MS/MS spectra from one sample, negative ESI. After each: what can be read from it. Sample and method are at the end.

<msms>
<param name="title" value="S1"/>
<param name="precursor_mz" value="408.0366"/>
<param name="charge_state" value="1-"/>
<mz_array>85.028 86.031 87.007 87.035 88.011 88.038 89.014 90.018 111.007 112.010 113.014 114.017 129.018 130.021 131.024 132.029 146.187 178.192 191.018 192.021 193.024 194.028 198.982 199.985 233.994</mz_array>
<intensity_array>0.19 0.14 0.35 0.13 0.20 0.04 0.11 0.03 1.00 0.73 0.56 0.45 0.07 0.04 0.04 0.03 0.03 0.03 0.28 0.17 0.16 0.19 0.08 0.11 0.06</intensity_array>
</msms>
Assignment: Formula: undetermined. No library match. RT = 10.8 min CE 40.

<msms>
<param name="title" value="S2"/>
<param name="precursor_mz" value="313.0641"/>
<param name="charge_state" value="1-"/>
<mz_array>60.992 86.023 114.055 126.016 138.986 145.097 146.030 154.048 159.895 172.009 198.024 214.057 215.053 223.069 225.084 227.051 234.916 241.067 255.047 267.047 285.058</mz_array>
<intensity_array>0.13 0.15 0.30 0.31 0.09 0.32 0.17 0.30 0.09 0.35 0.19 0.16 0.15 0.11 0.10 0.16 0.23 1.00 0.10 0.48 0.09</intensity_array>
<assignment>"" "CH5NNaO2-" "" "" "" "" "" "C5H9NNaO3- loss of C5H5NO5" "" "C2H6NO8- loss of C8H8NNa" "C4H8NO8- loss of C6H6NNa" "C5H12NO8- loss of C5H2NNa" "" "C8H12N2NaO4- loss of C2H2O4" "C8H14N2NaO4- loss of C2O4" "C5H11N2O8- loss of C5H3Na" "" "C6H13N2O8- loss of C4HNa" "C9H12NaO7- loss of CH2N2O" "" ""</assignment>
</msms>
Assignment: [M+Na-2H]- of C10H16N2O8, probably EDTA, O=C(O)CN(CCN(CC(=O)O)CC(=O)O)CC(=O)O. Another ion of the same compound would help confirm this. The spectrum may be mixed. RT = 10.3 min CE 40.

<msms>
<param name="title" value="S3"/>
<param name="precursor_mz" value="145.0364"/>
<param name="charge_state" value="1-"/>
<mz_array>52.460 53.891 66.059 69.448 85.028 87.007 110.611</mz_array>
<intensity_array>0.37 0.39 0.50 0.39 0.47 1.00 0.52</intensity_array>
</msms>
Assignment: Tentative composition C3H5N4O3-. Some main peaks are unassigned, so the spectrum may be mixed. RT = 10.5 min CE 35.

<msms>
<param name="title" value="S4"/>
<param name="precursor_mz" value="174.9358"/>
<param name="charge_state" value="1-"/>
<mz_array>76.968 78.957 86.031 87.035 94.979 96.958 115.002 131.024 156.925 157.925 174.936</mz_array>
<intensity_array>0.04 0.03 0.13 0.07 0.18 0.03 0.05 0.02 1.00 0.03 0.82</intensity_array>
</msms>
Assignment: Likely inorganic or metal-containing ion. RT = 10.4 min CE 35.

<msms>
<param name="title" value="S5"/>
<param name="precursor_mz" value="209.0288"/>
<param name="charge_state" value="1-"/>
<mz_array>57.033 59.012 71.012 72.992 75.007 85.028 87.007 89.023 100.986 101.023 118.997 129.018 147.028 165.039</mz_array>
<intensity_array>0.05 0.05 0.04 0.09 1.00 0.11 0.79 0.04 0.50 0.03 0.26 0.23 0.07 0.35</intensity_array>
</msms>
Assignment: Ion C6H9O8-, likely [M-H]- of C6H10O8; structure open. Some main peaks are unassigned, so the spectrum may be mixed. RT = 10.1 min CE 35.

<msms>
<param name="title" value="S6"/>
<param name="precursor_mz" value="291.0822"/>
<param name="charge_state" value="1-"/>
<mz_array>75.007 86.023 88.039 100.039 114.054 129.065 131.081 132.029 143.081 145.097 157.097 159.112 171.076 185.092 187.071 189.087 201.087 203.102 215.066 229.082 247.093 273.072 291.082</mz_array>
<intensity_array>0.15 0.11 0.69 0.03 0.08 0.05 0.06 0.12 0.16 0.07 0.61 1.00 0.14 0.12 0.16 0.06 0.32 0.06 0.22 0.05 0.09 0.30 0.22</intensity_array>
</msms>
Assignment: Best structure, with high confidence: EDTA, O=C(O)CN(CCN(CC(=O)O)CC(=O)O)CC(=O)O (C10H16N2O8, [M-H]-). RT = 10.1 min CE 35.

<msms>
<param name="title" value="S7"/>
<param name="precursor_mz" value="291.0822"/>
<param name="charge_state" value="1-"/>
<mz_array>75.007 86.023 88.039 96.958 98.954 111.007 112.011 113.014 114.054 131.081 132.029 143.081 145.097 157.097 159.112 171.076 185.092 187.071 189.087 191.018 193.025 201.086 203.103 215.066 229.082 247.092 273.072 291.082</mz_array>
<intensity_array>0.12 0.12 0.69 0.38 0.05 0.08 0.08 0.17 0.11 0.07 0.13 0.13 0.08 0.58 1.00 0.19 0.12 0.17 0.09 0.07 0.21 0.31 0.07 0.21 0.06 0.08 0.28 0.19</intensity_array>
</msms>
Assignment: [M-H]- of C10H16N2O8, probably EDTA, O=C(O)CN(CCN(CC(=O)O)CC(=O)O)CC(=O)O. RT = 10.6 min CE 35.

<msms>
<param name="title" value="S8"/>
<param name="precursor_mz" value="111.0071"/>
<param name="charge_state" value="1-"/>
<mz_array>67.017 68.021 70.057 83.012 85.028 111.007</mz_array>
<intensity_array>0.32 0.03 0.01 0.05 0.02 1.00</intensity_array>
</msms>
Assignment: Precursor loses CO to 83.012, CO2 to 67.017. Formula: undetermined. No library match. RT = 10.6 min CE 35.

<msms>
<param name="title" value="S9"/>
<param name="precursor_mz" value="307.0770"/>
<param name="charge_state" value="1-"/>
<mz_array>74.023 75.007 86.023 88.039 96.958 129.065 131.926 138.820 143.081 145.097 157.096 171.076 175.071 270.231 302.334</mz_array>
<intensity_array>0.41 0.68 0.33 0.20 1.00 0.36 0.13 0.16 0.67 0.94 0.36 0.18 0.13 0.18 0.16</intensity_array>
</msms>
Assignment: Ion C10H15N2O9-, likely [M-H]- of C10H16N2O9; structure open. Some main peaks are unassigned, so the spectrum may be mixed. RT = 10.4 min CE 40.

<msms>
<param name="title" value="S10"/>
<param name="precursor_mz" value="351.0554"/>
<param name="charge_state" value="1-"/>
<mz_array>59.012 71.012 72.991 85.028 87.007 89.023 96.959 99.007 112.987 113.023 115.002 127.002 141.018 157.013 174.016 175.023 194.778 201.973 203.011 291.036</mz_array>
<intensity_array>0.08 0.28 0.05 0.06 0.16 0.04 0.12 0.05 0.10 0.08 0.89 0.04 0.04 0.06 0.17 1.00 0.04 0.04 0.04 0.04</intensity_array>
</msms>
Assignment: The ion is C12H15O12-. RT = 10.3 min CE 40.

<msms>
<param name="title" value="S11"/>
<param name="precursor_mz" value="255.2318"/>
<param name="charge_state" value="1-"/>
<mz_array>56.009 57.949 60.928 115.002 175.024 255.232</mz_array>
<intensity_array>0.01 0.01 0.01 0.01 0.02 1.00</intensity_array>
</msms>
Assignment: The ion is C16H31O2-. RT = 10.8 min CE 35.

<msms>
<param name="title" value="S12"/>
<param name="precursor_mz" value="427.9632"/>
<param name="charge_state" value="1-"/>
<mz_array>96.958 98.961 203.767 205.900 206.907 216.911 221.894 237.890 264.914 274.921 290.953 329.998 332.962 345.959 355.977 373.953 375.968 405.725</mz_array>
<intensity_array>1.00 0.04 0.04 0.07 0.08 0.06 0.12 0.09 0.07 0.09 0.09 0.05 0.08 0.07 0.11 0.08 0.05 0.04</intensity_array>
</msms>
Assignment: Likely inorganic or metal-containing ion. RT = 10.4 min CE 40.

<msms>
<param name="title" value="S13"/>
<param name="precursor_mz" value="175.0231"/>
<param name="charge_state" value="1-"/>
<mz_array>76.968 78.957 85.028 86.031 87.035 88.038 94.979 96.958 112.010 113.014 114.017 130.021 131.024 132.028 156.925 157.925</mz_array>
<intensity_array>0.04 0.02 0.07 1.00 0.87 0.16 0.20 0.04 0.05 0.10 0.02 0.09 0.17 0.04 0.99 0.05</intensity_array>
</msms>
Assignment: Tentative composition C6H7O6-. This scan alone may not settle the call. Some main peaks are unassigned, so the spectrum may be mixed. The spectrum may be mixed. RT = 10.5 min CE 35.

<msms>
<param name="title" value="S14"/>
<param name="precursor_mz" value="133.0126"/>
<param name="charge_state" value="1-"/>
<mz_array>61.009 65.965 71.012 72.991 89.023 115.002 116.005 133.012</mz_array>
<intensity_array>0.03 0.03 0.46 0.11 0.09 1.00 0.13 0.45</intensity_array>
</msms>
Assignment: Precursor loses H2O to 115.002, C2H4O2 to 72.991. Formula: undetermined. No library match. RT = 10.2 min CE 35.

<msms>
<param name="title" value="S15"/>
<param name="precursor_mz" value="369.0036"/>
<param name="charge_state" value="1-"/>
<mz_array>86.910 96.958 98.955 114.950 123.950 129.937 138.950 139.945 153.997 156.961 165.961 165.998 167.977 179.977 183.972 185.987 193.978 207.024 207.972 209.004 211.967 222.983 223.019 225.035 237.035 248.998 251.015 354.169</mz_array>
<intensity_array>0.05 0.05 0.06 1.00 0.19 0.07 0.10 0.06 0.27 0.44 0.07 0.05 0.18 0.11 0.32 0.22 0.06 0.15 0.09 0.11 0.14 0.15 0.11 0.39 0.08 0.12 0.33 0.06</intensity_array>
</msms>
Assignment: Likely inorganic or metal-containing ion. RT = 10.4 min CE 40.

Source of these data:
Source: Mus musculus
Acquired on: Thermo Q Exactive Orbitrap
Health: normal pregnancy (euglycemic)
Time: embryonic day 15
Material: maternal serum
Genotype: wild type dam
Treatment: 13C-glucose infusion of dam for 3 hours
Run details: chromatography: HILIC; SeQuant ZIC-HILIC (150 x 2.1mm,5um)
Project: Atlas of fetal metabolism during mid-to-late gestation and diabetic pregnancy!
